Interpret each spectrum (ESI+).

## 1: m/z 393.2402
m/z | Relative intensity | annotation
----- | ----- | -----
155.0103 | 100.0 | C3H8O5P+
98.9838 | 38.6 | H4O4P+
95.0852 | 15.9 | C7H11+
320.2593 | 12.5 | 
123.1164 | 11.5 | C9H15+
109.1008 | 8.5 | C8H13+
85.1009 | 8.1 | C6H13+
81.0694 | 7.5 | C6H9+
83.0853 | 4.8 | C6H11+
Call: The ion is C19H38O6P+. Observed at 13.4 min.

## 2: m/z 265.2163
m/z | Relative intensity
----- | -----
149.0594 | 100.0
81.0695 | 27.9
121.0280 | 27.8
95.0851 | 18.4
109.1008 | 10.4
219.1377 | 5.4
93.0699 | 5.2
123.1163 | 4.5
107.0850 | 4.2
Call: Ion formula probably C17H29O2+. Much of the strong signal is not assigned to this ion. Observed at 13.4 min.

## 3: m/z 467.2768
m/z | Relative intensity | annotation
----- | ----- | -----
313.2739 | 100.0 | 
155.0101 | 90.2 | C3H8O5P+
98.9837 | 14.1 | H4O4P+
95.0851 | 13.4 | C7H11+
136.9996 | 11.0 | C3H6O4P+
85.1010 | 7.9 | C6H13+
257.2473 | 7.3 | C16H33O2+
81.0694 | 6.4 | C6H9+
83.0853 | 6.1 | C6H11+
109.1006 | 6.0 | C8H13+
354.7837 | 4.7 | 
167.1663 | 4.1 | 
193.1804 | 4.1 | 
Call: The ion is C22H44O8P+. Observed at 13.4 min.

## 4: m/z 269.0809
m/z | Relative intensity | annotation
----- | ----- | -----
269.0809 | 100.0 | C16H13O4+ (precursor)
254.0573 | 24.5 | C15H10O4+•
226.0623 | 20.0 | C14H10O3+•
195.8217 | 2.0 | 
231.0193 | 1.8 | 
152.1384 | 1.8 | 
163.9374 | 1.7 | 
Call: Ion C16H13O4+, likely [M+H]+ of C16H12O4; structure open. Observed at 13.5 min.
Possible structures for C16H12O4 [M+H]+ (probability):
  Trigraecum, COc1cc2c(=O)cc(-c3ccccc3)oc2cc1O (11%)
  4'-Hydroxy-3'-Methoxyflavone, COc1cc(-c2cc(=O)c3ccccc3o2)ccc1O (4%)
  5-Hydroxy-4'-methoxyflavone, COc1ccc(-c2cc(=O)c3c(O)cccc3o2)cc1 (3%)
  Tectochrysin, COc1cc(O)c2c(=O)cc(-c3ccccc3)oc2c1 (3%)
  not listed (79%)

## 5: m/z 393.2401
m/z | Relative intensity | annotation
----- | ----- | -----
155.0102 | 100.0 | C3H8O5P+
98.9837 | 40.2 | H4O4P+
95.0850 | 12.9 | C7H11+
320.2598 | 12.1 | 
85.1008 | 9.2 | C6H13+
123.1163 | 7.8 | C9H15+
109.1004 | 7.5 | C8H13+
81.0696 | 4.6 | C6H9+
83.0850 | 4.4 | C6H11+
97.1013 | 4.4 | C7H13+
Call: The ion is C19H38O6P+. Observed at 13.5 min.

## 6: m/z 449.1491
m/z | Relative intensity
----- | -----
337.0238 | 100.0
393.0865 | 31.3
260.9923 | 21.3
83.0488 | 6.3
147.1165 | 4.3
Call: Ion C19H31O8P2+, likely [M+H]+ of C19H30O8P2; structure open. Observed at 13.6 min.

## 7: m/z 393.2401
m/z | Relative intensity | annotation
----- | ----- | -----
155.0100 | 100.0 | C3H8O5P+
98.9836 | 43.7 | H4O4P+
95.0851 | 12.5 | C7H11+
109.1008 | 11.5 | C8H13+
85.1008 | 9.3 | C6H13+
81.0695 | 7.4 | C6H9+
123.1163 | 6.1 | C9H15+
83.0852 | 5.4 | C6H11+
Call: The ion is C19H38O6P+. Observed at 13.7 min.

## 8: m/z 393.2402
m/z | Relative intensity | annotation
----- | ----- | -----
155.0100 | 100.0 | C3H8O5P+
98.9837 | 44.9 | H4O4P+
85.1007 | 12.9 | C6H13+
95.0849 | 12.0 | C7H11+
81.0697 | 7.9 | C6H9+
109.1009 | 7.0 | C8H13+
116.9939 | 5.0 | 
87.9575 | 4.3 | 
Call: The ion is C19H38O6P+. Observed at 13.8 min.

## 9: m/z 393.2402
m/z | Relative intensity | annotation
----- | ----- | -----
155.0100 | 100.0 | C3H8O5P+
98.9837 | 39.5 | H4O4P+
95.0849 | 11.8 | C7H11+
85.1006 | 9.6 | C6H13+
109.1010 | 7.5 | C8H13+
86.0566 | 4.2 | 
Call: The ion is C19H38O6P+. Observed at 13.8 min.

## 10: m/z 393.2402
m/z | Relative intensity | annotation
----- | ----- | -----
155.0101 | 100.0 | C3H8O5P+
98.9837 | 35.5 | H4O4P+
95.0851 | 12.5 | C7H11+
85.1009 | 10.7 | C6H13+
109.1010 | 6.8 | C8H13+
81.0695 | 5.1 | C6H9+
123.1163 | 4.4 | C9H15+
Call: The ion is C19H38O6P+. Observed at 13.9 min.

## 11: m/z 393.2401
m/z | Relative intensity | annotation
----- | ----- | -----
155.0101 | 100.0 | C3H8O5P+
98.9837 | 41.6 | H4O4P+
95.0851 | 15.8 | C7H11+
85.1007 | 10.5 | C6H13+
109.1008 | 8.6 | C8H13+
81.0695 | 8.4 | C6H9+
83.0850 | 5.7 | C6H11+
349.1438 | 5.5 | 
Call: The ion is C19H38O6P+. Observed at 13.9 min.

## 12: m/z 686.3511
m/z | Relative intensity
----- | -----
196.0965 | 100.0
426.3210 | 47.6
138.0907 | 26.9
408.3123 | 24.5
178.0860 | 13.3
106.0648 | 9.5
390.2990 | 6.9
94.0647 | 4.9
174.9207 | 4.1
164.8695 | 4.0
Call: By mass alone: 138.0907 C8H12NO+, 106.0648 C7H8N+. Observed at 13.9 min.

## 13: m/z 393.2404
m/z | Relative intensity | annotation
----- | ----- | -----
155.0100 | 100.0 | C3H8O5P+
98.9837 | 38.7 | H4O4P+
95.0853 | 17.1 | C7H11+
123.1169 | 9.5 | C9H15+
83.0856 | 8.2 | C6H11+
169.0495 | 8.2 | 
81.0696 | 8.0 | C6H9+
109.1008 | 6.8 | C8H13+
320.2600 | 5.8 | 
85.1010 | 4.9 | C6H13+
237.3002 | 4.8 | 
135.8814 | 4.4 | 
94.0571 | 4.3 | 
Call: The ion is C19H38O6P+. Observed at 14.0 min.

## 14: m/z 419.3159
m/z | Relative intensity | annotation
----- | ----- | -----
149.0229 | 100.0 | C8H5O3+
85.1008 | 13.1 | C6H13+
415.8038 | 5.3 | 
155.0104 | 5.2 | 
Call: Ion C26H43O4+, likely [M+H]+ of C26H42O4; structure open. Observed at 14.0 min.
Possible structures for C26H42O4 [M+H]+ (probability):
  Diisononyl phthalate, CC(C)CCCCCCOC(=O)c1ccccc1C(=O)OCCCCCCC(C)C (30%)
  Dinonyl phthalate, CCCCCCCCCOC(=O)c1ccccc1C(=O)OCCCCCCCCC (7%)
  Octyl decyl phthalate, CCCCCCCCCCOC(=O)c1ccccc1C(=O)OCCCCCCCC (5%)
  not listed (58%)

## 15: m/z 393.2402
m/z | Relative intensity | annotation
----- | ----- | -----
155.0101 | 100.0 | C3H8O5P+
98.9838 | 35.1 | H4O4P+
95.0850 | 13.5 | C7H11+
81.0695 | 8.1 | C6H9+
85.1008 | 8.1 | C6H13+
109.1007 | 8.0 | C8H13+
83.0855 | 4.7 | C6H11+
285.9818 | 4.2 | 
Call: The ion is C19H38O6P+. Observed at 14.0 min.

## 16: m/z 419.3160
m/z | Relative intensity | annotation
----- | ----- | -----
149.0229 | 100.0 | C8H5O3+
85.1008 | 13.1 | C6H13+
155.0094 | 6.2 | 
120.9589 | 5.8 | 
111.9338 | 5.0 | 
Call: Ion C26H43O4+, likely [M+H]+ of C26H42O4; structure open. Observed at 14.1 min.
Possible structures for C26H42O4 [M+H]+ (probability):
  Diisononyl phthalate, CC(C)CCCCCCOC(=O)c1ccccc1C(=O)OCCCCCCC(C)C (30%)
  Dinonyl phthalate, CCCCCCCCCOC(=O)c1ccccc1C(=O)OCCCCCCCCC (5%)
  Octyl decyl phthalate, CCCCCCCCCCOC(=O)c1ccccc1C(=O)OCCCCCCCC (4%)
  not listed (61%)

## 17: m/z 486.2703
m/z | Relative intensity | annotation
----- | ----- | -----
277.2161 | 100.0 | C18H29O2+
295.2270 | 65.9 | 
121.1010 | 11.6 | C9H13+
135.1166 | 10.8 | C10H15+
249.2206 | 10.6 | C17H29O+
259.2077 | 9.5 | 
149.1323 | 8.0 | C11H17+
147.1164 | 7.3 | C11H15+
221.1535 | 6.8 | C14H21O2+
288.7307 | 6.7 | 
151.1100 | 6.6 | 
137.0952 | 6.0 | C9H13O+
206.9331 | 5.9 | 
93.0696 | 5.9 | C7H9+
181.1219 | 5.9 | C11H17O2+
214.1182 | 5.7 | 
125.0941 | 5.5 | 
182.7983 | 5.2 | 
Call: Ion C24H40NO9+, likely [M+NH4]+ of C24H36O9; structure open. Observed at 14.1 min.

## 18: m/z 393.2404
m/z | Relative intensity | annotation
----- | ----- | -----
155.0101 | 100.0 | C3H8O5P+
376.2598 | 59.8 | 
98.9837 | 39.3 | H4O4P+
292.2025 | 26.4 | C18H28O3+•
95.0850 | 13.0 | C7H11+
109.1007 | 8.6 | C8H13+
81.0697 | 7.9 | C6H9+
358.2491 | 7.4 | 
85.1008 | 6.7 | C6H13+
97.1008 | 4.8 | C7H13+
123.1159 | 4.6 | C9H15+
80.9240 | 4.3 | 
Call: Ion formula probably C19H38O6P+. Observed at 14.1 min.
Possible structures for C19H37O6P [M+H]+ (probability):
  CPA(16:0/0:0), CCCCCCCCCCCCCCCC(=O)OCC1COP(=O)(O)O1 (45%)
  not listed (55%)

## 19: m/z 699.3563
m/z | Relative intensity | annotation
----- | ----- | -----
699.3565 | 100.0 | C33H56NaO14+ (precursor)
537.3040 | 50.1 | C29H45O9+ (C4H11NaO5 lost)
607.0306 | 3.4 | 
339.9660 | 3.4 | 
318.2164 | 3.4 | 
124.9067 | 3.3 | 
197.9574 | 3.0 | 
96.9695 | 2.8 | 
Call: Ion formula probably C33H56NaO14+. This scan alone may not settle the call. Observed at 14.1 min.

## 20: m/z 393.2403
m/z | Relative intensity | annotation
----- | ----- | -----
155.0100 | 100.0 | C3H8O5P+
98.9837 | 33.8 | H4O4P+
95.0851 | 14.7 | C7H11+
109.1008 | 10.2 | C8H13+
85.1011 | 10.2 | C6H13+
83.0857 | 4.9 | C6H11+
267.2734 | 4.7 | 
Call: The ion is C19H38O6P+. Observed at 14.2 min.

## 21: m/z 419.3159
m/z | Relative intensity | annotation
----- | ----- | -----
149.0228 | 100.0 | C8H5O3+
85.1008 | 16.0 | C6H13+
327.2251 | 5.2 | 
104.0241 | 4.7 | 
346.4296 | 4.7 | 
290.7424 | 4.4 | 
Call: Tentatively Diisononyl phthalate, CC(C)CCCCCCOC(=O)c1ccccc1C(=O)OCCCCCCC(C)C or a related isomer (C26H42O4, [M+H]+). Observed at 14.2 min.
Possible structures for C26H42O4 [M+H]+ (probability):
  Diisononyl phthalate, CC(C)CCCCCCOC(=O)c1ccccc1C(=O)OCCCCCCC(C)C (52%)
  Octyl decyl phthalate, CCCCCCCCCCOC(=O)c1ccccc1C(=O)OCCCCCCCC (5%)
  Dinonyl phthalate, CCCCCCCCCOC(=O)c1ccccc1C(=O)OCCCCCCCCC (4%)
  not listed (39%)

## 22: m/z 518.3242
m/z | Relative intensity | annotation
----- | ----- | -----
184.0732 | 100.0 | C5H15NO4P+
261.8395 | 4.2 | 
Call: Likely the lipid LPC 18:3 (C26H48NO7P, [M+H]+). Observed at 14.2 min.

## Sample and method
Sample origin: Sorghum bicolor
Acquired on: Orbitrap Fusion
Study design: Sorghum root metabolomics in response to colonization by arbuscular mycorrhizal fungi. Two sorghum accessions were inoculated with different mycorrhizal species or a mixture, and compared with non-inoculated roots.
This injection: material: root; strain: accession PI56; method: HSS T3 reversed-phase LC, positive ESI, Orbitrap Fusion
Study: Sorghum Root Metabolomics
Keywords: Sorghum, root, plant
